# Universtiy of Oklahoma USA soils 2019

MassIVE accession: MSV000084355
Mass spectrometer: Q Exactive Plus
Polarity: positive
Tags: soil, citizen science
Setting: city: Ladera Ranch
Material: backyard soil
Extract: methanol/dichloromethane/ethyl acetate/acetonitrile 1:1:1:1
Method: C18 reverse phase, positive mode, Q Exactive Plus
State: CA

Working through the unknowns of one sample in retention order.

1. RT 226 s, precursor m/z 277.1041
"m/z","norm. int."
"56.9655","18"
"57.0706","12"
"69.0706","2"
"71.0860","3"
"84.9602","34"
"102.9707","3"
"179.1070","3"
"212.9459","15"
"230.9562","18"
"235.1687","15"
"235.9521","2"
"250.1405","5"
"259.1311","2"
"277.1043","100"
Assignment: Tentative composition C10H17N2O7+. The call may need more than this one scan.

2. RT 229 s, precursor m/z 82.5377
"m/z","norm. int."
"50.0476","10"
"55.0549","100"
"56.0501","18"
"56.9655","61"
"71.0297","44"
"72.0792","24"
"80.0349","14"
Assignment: Unassigned.

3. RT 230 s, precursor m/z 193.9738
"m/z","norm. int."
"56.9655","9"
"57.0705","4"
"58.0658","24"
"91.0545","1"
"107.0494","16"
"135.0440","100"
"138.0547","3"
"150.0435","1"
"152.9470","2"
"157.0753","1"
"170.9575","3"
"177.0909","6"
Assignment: Unknown.

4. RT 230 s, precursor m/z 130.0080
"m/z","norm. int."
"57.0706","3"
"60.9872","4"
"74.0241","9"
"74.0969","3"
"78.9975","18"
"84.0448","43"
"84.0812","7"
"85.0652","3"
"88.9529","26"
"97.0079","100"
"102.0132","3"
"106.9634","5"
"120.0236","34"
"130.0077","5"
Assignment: Unknown.

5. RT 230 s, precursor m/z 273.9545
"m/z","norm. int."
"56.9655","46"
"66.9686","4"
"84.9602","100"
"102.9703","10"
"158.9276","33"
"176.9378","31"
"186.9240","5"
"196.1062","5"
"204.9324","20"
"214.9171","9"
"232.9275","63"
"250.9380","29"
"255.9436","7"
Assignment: Likely inorganic or metal-containing ion.

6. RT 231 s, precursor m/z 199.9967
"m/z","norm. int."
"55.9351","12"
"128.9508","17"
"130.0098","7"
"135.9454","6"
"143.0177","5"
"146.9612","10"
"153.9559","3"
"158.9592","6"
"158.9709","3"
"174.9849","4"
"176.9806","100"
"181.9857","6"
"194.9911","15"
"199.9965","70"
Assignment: Likely inorganic or metal-containing ion.

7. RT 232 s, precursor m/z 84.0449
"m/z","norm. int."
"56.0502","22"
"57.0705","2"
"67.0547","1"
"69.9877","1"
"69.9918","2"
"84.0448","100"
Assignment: Neutral losses: CO to 56.0502. Small ions: 56.0502 C3H6N+.

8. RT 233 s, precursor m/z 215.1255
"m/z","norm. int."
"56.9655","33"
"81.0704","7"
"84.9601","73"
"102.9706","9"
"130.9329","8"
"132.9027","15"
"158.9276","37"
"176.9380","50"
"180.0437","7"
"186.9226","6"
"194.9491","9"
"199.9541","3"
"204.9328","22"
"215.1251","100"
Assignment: Likely inorganic or metal-containing ion.

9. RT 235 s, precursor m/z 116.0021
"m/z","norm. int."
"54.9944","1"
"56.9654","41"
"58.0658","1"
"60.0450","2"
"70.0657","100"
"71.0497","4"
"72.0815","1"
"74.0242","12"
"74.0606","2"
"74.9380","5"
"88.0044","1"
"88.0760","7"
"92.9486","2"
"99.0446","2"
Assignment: Unknown.

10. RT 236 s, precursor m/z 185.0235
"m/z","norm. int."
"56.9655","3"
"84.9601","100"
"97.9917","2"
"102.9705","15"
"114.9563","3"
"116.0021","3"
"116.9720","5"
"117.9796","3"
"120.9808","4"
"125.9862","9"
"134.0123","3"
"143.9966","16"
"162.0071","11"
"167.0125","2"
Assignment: Likely calcium adduct ion: CaC5H9N2O3+.

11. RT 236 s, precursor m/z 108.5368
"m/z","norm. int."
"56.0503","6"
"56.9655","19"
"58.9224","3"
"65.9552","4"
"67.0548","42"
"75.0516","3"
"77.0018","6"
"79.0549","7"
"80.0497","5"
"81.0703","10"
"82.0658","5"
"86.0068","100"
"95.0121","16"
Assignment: Not annotated.

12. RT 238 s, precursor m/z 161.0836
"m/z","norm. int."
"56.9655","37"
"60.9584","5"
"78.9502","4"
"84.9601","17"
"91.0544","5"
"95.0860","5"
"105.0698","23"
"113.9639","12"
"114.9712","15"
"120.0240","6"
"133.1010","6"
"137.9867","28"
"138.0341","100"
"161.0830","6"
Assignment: Small ions: 105.0698 C8H9+, 95.0860 C7H11+.

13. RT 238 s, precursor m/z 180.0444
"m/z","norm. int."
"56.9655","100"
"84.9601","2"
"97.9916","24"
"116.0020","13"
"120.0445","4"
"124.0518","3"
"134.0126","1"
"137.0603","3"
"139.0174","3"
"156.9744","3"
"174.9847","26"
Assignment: Likely calcium adduct ion: CaC6H10N3O+.

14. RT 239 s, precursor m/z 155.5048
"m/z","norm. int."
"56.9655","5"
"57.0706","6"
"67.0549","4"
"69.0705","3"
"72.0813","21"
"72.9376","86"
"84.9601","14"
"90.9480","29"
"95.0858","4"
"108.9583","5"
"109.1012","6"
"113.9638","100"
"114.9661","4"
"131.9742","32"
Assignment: Likely inorganic or metal-containing ion.

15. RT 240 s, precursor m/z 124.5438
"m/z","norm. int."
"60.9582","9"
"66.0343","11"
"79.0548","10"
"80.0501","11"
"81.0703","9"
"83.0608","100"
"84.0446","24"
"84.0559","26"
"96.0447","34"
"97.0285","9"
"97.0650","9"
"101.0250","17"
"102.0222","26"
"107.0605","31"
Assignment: Unknown.

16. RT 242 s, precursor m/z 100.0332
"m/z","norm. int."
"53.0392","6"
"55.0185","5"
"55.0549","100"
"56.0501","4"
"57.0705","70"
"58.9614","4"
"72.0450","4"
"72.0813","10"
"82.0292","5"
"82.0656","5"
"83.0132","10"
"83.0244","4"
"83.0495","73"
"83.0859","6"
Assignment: Small ions: 55.0549 C4H7+, 53.0392 C4H5+.

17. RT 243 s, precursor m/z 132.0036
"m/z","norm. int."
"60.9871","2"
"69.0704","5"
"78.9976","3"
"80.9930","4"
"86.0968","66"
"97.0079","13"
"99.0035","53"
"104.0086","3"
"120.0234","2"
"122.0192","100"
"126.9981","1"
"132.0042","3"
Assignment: Likely magnesium adduct ion: MgC4H5O2Na+.

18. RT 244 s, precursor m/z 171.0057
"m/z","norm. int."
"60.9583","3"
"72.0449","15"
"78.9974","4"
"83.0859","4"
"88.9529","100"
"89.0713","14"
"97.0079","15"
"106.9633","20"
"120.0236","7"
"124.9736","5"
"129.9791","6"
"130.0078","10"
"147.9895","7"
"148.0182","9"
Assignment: Unknown.

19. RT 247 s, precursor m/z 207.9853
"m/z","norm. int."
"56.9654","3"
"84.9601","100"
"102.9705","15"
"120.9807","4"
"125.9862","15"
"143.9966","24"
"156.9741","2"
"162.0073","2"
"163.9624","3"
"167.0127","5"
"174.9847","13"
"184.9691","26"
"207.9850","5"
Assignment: Likely inorganic or metal-containing ion.

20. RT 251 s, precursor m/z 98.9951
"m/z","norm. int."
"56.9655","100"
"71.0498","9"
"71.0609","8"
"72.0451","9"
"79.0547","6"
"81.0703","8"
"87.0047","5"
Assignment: Likely inorganic or metal-containing ion. This scan alone may not settle the call.

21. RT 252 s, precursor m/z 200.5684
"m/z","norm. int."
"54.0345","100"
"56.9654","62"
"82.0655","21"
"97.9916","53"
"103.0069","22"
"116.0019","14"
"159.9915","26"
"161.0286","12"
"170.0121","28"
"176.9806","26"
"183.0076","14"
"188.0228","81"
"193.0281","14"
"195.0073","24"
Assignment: No confident match or formula.

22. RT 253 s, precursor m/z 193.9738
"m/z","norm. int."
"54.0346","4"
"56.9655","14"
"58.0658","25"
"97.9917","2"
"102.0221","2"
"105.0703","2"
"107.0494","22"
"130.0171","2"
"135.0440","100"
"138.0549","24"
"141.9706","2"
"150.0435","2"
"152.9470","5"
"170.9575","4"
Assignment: Unknown.

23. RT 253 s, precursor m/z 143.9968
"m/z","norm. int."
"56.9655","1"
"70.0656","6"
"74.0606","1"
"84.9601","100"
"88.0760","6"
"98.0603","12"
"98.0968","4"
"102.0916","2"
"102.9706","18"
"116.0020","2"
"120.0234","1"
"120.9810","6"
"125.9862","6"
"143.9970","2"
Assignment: Likely calcium adduct ion: CaC4H5N2Na+. This scan alone may not settle the call.

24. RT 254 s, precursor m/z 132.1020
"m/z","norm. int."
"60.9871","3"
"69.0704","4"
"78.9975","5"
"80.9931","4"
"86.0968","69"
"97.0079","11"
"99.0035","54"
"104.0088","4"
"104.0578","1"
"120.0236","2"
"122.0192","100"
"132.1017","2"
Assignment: The ion is C6H14NO2+. Much of the strong signal is not assigned to this ion.

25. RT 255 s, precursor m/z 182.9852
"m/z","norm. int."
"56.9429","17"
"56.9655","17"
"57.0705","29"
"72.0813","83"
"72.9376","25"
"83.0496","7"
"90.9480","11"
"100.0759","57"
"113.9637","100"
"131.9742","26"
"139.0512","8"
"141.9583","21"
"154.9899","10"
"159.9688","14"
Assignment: Likely iron adduct ion: FeC5H7N2O2+.

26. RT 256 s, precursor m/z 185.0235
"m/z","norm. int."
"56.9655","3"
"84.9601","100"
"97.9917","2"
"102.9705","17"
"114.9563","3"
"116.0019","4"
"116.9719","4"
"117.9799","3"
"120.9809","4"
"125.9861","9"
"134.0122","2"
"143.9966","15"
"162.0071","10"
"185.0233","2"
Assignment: Likely calcium adduct ion: CaC5H9N2O3+.

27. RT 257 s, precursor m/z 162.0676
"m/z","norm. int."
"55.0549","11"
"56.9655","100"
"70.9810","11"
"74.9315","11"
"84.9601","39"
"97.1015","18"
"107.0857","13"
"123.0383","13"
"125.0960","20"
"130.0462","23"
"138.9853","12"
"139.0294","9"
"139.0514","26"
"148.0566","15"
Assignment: Small ions: 97.1015 C7H13+, 55.0549 C4H7+.

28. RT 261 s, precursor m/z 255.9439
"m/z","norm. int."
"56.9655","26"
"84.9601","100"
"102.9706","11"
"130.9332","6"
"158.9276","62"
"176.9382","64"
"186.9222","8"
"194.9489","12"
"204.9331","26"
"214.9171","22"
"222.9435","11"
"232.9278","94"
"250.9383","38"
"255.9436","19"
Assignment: Likely inorganic or metal-containing ion.

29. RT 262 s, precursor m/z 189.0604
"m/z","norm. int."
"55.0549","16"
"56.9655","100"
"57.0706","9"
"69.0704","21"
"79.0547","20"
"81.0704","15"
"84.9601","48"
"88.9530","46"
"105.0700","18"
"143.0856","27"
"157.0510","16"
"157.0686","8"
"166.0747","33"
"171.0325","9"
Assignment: Small ions: 143.0856 C11H11+, 81.0704 C6H9+, 79.0547 C6H7+, 69.0704 C5H9+, 57.0706 C4H9+, 55.0549 C4H7+.
